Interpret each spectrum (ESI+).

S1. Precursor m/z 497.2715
≤ 10 %: [111.0780	128.0866	129.1043	133.0619	156.0800 [C11H10N+]	185.0538	213.0881	215.1364	229.1590	232.1172	240.1669	250.1553	263.1343 [C9H19N4O5+]	268.0932	268.1642 [C13H22N3O3+]	269.1656	286.0987	343.2057	365.2161	386.1677	495.2138]
> 10 %: [127.0872 [C6H11N2O+]	155.0821 [C7H11N2O2+]	230.1132 [C9H16N3O4+]	231.1157	367.1565	385.1703 [C16H25N4O7+]	497.2720 [C22H37N6O7+ (precursor)]]
ID: [M+H]+ of C22H36N6O7; a weak lead is CCC(C)C(NC(=O)C1CCCN1C(=O)CN)C(=O)N1CCCC1C(=O)NC(CC(N)=O)C(=O)O or something close to it. Class: Polypeptides. Confidence 0.52. RT 195 s.
Ranked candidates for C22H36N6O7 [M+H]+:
- 0.30 CCC(C)C(NC(=O)C1CCCN1C(=O)CN)C(=O)N1CCCC1C(=O)NC(CC(N)=O)C(=O)O
- 0.10 CC(C)CC(NC(=O)C1CCCN1C(=O)CN)C(=O)N1CCCC1C(=O)NC(CC(N)=O)C(=O)O (in silico)
- 0.60 not listed

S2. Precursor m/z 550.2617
≤ 10 %: [110.0714 [C5H8N3+]	116.0716 [C5H10NO2+]	129.1018 [C6H13N2O+]	166.0589	189.0789 [C11H11NO2+•]	190.0618 [C9H8N3O2+]	218.0573	219.0849	236.0863	244.1289	258.1058	259.0800	276.1160 [C5H18N5O8+]	277.0896	323.1154	389.1875 [C15H27N5O7+•]	407.2064	417.1857 [C19H25N6O5+]	436.2047]
> 10 %: [187.1040	217.0744 [C15H9N2+]	235.0812	294.1169	304.1038	305.1024 [C16H17O6+]	322.1129 [C13H16N5O5+]	435.1985	550.2607 [C24H36N7O8+ (precursor)]]
ID: Likely formula C24H35N7O8 ([M+H]+, ion C24H36N7O8+). Class: Polypeptides. Confidence 0.81. RT 197 s.

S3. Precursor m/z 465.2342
≤ 10 %: [103.0533 [C8H7+]	116.0714 [C5H10NO2+]	130.0499 [C5H8NO3+]	136.0750 [C8H10NO+]	147.0745	171.1122 [C8H15N2O2+]	185.0929 [C8H13N2O3+]	199.1075 [C9H15N2O3+]	200.1102	203.1025 [C8H15N2O4+]	204.1010 [C12H14NO2+]	213.1233 [C10H17N2O3+]	214.1210	217.1314	222.1121	231.0991	245.1267 [C14H17N2O2+]	263.1358 [C9H19N4O5+]	282.1442 [C13H20N3O4+]	305.1247 [C14H17N4O4+]	346.1772 [C18H24N3O4+]	350.1313	447.2200 [C22H31N4O6+]	448.2293 [C22H32N4O6+•]]
> 10 %: [120.0812 [C8H10N+]	221.1115 [C8H17N2O5+]	318.1652 [C13H24N3O6+]	465.2338 [C22H33N4O7+ (precursor)]]
ID: Best ion formula, uncertain: C22H33N4O7+. Confidence 0.69. RT 198 s.
Ranked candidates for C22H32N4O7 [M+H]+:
- 0.11 CC(O)C(NC(=O)C(NC(=O)C1CCCN1C(=O)C(N)Cc1ccccc1)C(C)O)C(=O)O (in silico)
- 0.04 CC(O)C(NC(=O)C(NC(=O)C(Cc1ccccc1)NC(=O)C1CCCN1)C(C)O)C(=O)O (in silico)
- 0.85 not listed

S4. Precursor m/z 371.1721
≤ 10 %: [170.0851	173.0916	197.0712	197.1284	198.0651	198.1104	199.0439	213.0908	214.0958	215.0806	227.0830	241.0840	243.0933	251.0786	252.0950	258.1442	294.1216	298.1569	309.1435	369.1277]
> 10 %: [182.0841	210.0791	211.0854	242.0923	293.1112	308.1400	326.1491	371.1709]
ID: Neutral losses: CH3NO to 326.1491. RT 207 s.

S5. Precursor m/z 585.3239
≤ 10 %: [101.0737	115.0858 [C5H11N2O+]	118.0868 [C5H12NO2+]	129.1015 [C6H13N2O+]	157.0594	183.1507	195.0829	197.1273 [C10H17N2O2+]	211.1459	229.1205	230.1127 [C9H16N3O4+]	240.0966 [C10H14N3O4+]	242.0778 [C9H12N3O5+]	258.1089 [C10H16N3O5+]	263.1396 [C14H19N2O3+]	310.1393 [C14H20N3O5+]	314.1750 [C19H24NO3+]	339.2021	357.1764 [C15H25N4O6+]	375.1953	376.1809 [C14H26N5O7+]	455.2118 [C20H31N4O8+]	472.2397 [C20H34N5O8+]	583.3159]
> 10 %: [198.1251	226.1176 [C10H16N3O3+]	355.1601 [C15H23N4O6+]	585.3223]
ID: Best ion formula, uncertain: C26H45N6O9+. Confidence 0.58. RT 209 s.
Ranked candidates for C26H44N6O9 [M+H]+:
- 0.10 CC(C)CC(N)C(=O)N1CCCC1C(=O)NC(CCC(N)=O)C(=O)NC(CCC(=O)O)C(=O)NC(C(=O)O)C(C)C (in silico)
- 0.07 CC(C)CC(NC(=O)C(CCC(N)=O)NC(=O)C1CCCN1C(=O)C(N)C(C)C)C(=O)NC(CCC(=O)O)C(=O)O
- 0.83 not listed

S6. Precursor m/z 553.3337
≤ 10 %: [148.0799	169.1327 [C9H17N2O+]	183.1491 [C10H19N2O+]	197.1295	201.1277 [C14H17O+]	211.1452 [C11H19N2O2+]	212.0985	212.1464	213.0824 [C4H13N4O6+]	213.1201 [C5H17N4O5+]	227.1018 [C10H15N2O4+]	235.0806	245.1325	263.1380 [C14H19N2O3+]	292.2023 [C16H26N3O2+]	296.1332 [C12H18N5O4+]	304.1001	310.2103	327.1649 [C14H23N4O5+]	343.1961 [C15H27N4O5+]	344.1983	385.1334	417.1873	441.2459	551.2584]
> 10 %: [147.0765 [C5H11N2O3+]	244.1297 [C10H18N3O4+]	553.3339 [C26H45N6O7+ (precursor)]]
ID: [M+H]+ of C26H44N6O7; a weak lead is CC(C)CC(N)C(=O)N1CCCC1C(=O)NC(C(=O)N1CCCC1C(=O)NC(CCC(N)=O)C(=O)O)C(C)C or something close to it. Confidence 0.50. RT 210 s.
Ranked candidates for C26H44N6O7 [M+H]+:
- 0.50 CC(C)CC(N)C(=O)N1CCCC1C(=O)NC(C(=O)N1CCCC1C(=O)NC(CCC(N)=O)C(=O)O)C(C)C
- 0.07 CCC(C)C(N)C(=O)N1CCCC1C(=O)NC(C(=O)N1CCCC1C(=O)NC(CCC(N)=O)C(=O)O)C(C)C (in silico)
- 0.43 not listed

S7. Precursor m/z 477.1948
≤ 10 %: [110.0691 [C3H9N3Na+]	116.0691	136.0770	169.1357	198.1317	213.1221	215.0781	217.0833	221.0956 [C16H13O+]	224.1090	231.0781	233.1226	235.1157	249.0827	279.1325	332.1248	376.1842	379.1259	458.1971]
> 10 %: [178.1327	197.1260 [C8H18N2NaO2+]	223.1549	251.1509	360.1905	378.1264	475.2531	477.1959 [C20H30N4NaO8+ (precursor)]]
ID: Best ion formula, uncertain: C20H30N4NaO8+. This ion alone may not settle the call. Confidence 0.89. RT 210 s.

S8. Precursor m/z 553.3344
≤ 10 %: [120.0794	126.0542	130.0486	169.1323	184.1520	197.1264	226.1181	227.1009	228.1003	229.1209	241.1582	245.1317	263.1369	264.1407	264.2039	292.2036	310.2061 [C11H28N5O5+]	311.2111	327.1602	343.1962 [C15H27N4O5+]	440.2485 [C20H34N5O6+]	493.1582	551.2565]
> 10 %: [147.0765 [C5H11N2O3+]	183.1483 [C10H19N2O+]	211.1438 [C11H19N2O2+]	244.1288 [C10H18N3O4+]	553.3345 [C26H45N6O7+ (precursor)]]
ID: [M+H]+ of C26H44N6O7; a weak lead is CC(C)CC(N)C(=O)N1CCCC1C(=O)NC(C(=O)N1CCCC1C(=O)NC(CCC(N)=O)C(=O)O)C(C)C or something close to it. Confidence 0.53. RT 211 s.
Ranked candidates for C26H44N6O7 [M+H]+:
- 0.53 CC(C)CC(N)C(=O)N1CCCC1C(=O)NC(C(=O)N1CCCC1C(=O)NC(CCC(N)=O)C(=O)O)C(C)C
- 0.07 CCC(C)C(N)C(=O)N1CCCC1C(=O)NC(C(=O)N1CCCC1C(=O)NC(CCC(N)=O)C(=O)O)C(C)C (in silico)
- 0.40 not listed

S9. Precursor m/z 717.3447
≤ 10 %: [102.0556	117.0755	118.0833	121.0869	181.0954	183.1092 [C4H15N4O4+]	209.0909 [C10H13N2O3+]	229.1164	230.1130	247.1283	263.0973	265.1454	310.1339	338.1270	378.1250	456.2130 [C24H30N3O6+]	478.1941]
> 10 %: [116.0696 [C5H10NO2+]	120.0806 [C8H10N+]	263.1385 [C14H19N2O3+]	264.1449	455.2131 [C20H31N4O8+]	477.1940	717.3459 [C34H49N6O11+ (precursor)]]
ID: Likely formula C34H48N6O11 ([M+H]+, ion C34H49N6O11+). Confidence 0.78. RT 211 s.

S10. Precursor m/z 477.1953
≤ 10 %: [198.1324	199.1418 [C8H20N2NaO2+]	213.1256	215.0798	231.0780	236.1232	243.0754	261.1219	263.1096	360.1139 [C15H19N3NaO6+]	362.2049	376.1870 [C19H26N3O5+]	377.1903	474.1932]
> 10 %: [116.0695 [C5H10NO2+]	136.0758 [C8H10NO+]	169.1325 [C9H17N2O+]	197.1272	233.1286	235.1188	249.0856	279.1356	332.1246	360.1924 [C19H26N3O4+]	378.1276	379.1359	475.2525	477.1949]
ID: Best ion formula, uncertain: C20H30N4NaO8+. This ion alone may not settle the call. Confidence 0.89. RT 212 s.

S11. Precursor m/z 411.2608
≤ 10 %: [98.0975	112.1115 [C7H14N+]	113.0725	139.1224 [C8H15N2+]	141.1378 [C8H17N2+]	154.1071	167.1169	170.1351	181.0957 [C9H13N2O2+]	195.1108	198.1286	216.1420	266.1887	294.1804 [C15H24N3O3+]	299.1771	300.1831	312.1866	365.2537 [C19H33N4O3+]	366.2597	393.2485 [C20H33N4O4+]]
> 10 %: [153.1020 [C8H13N2O+]	169.1335 [C9H17N2O+]	197.1282 [C10H17N2O2+]	215.1395 [C10H19N2O3+]	298.1751 [C14H24N3O4+]	411.2602 [C20H35N4O5+ (precursor)]]
ID: Likely formula C20H34N4O5 ([M+H]+, ion C20H35N4O5+). Confidence 0.85. RT 218 s.

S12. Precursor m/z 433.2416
≤ 10 %: [169.1322	223.0865 [C14H11N2O+]	224.0842 [C15H12O2+•]	238.1255	263.1396	294.1421 [C12H21N3NaO4+]	333.1840	348.1526 [C15H23N3NaO5+]	415.2527	431.2406]
> 10 %: [237.1194	334.1731 [C15H25N3NaO4+]	335.1695	433.2425]
ID: Likely formula C20H34N4O5 ([M+Na]+, ion C20H34N4NaO5+). Confidence 0.82. RT 218 s.

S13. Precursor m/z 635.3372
≤ 10 %: [167.1177 [C9H15N2O+]	195.1183	199.1074 [C9H15N2O3+]	209.0928 [C10H13N2O3+]	211.1445 [C11H19N2O2+]	218.1231	231.0891	235.0849	244.1286 [C10H18N3O4+]	263.1389 [C14H19N2O3+]	296.1617	341.1779	391.2337	392.2331 [C24H30N3O2+]	420.2312	449.2219 [C18H33N4O9+]	488.2769 [C26H38N3O6+]	516.2785	599.3243	618.3309]
> 10 %: [181.0986	217.1170 [C9H17N2O4+]	314.1715 [C14H24N3O5+]	315.1742	419.2286	427.2526	617.3224	635.3375 [C30H47N6O9+ (precursor)]]
ID: Likely formula C30H46N6O9 ([M+H]+, ion C30H47N6O9+). Confidence 0.72. RT 222 s.

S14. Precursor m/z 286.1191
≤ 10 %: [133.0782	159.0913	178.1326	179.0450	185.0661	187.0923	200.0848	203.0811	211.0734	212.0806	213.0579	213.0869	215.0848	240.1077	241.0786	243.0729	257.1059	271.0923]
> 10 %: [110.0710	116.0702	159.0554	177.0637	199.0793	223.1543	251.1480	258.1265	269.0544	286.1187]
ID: Best ion formula, uncertain: C15H16N3O3+. RT 224 s.

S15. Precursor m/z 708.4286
≤ 10 %: [171.1134 [C8H15N2O2+]	181.0945	199.1447 [C10H19N2O2+]	200.1139 [C7H14N5O2+]	201.1215	214.1254	271.1864 [C11H23N6O2+]	308.1986	314.1679 [C9H24N5O7+]	379.2322	398.2443 [C23H32N3O3+]	428.2154	440.2621	478.3073]
> 10 %: [169.1340 [C9H17N2O+]	197.1272	199.1066 [C9H15N2O3+]	213.1220	244.1284	280.1637	296.1971 [C15H26N3O3+]	298.1756	299.1807	369.2479	397.2447	496.3120	497.3213	708.4267 [C34H58N7O9+ (precursor)]]
ID: [M+H]+ of C34H57N7O9; probably CC(C)C(NC(=O)C(NC(=O)C1CCCN1C(=O)C(N)C(C)O)C(C)C)C(=O)NC(C(=O)N1CCCC1C(=O)N1CCCC1C(=O)O)C(C)C or a near isomer. Class: Polypeptides. Confidence 0.76. RT 228 s.
Ranked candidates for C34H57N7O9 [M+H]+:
- 0.76 CC(C)C(NC(=O)C(NC(=O)C1CCCN1C(=O)C(N)C(C)O)C(C)C)C(=O)NC(C(=O)N1CCCC1C(=O)N1CCCC1C(=O)O)C(C)C
- 0.24 not listed

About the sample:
Listed for the study as a whole: Pseudomonas, Stenotrophomonas, Achromobacter
Instrument: maXis
Sample metadata: health: cystic fibrosis lung isolate; material: bacterial culture
Study: MicrobialIsolates CFlungs
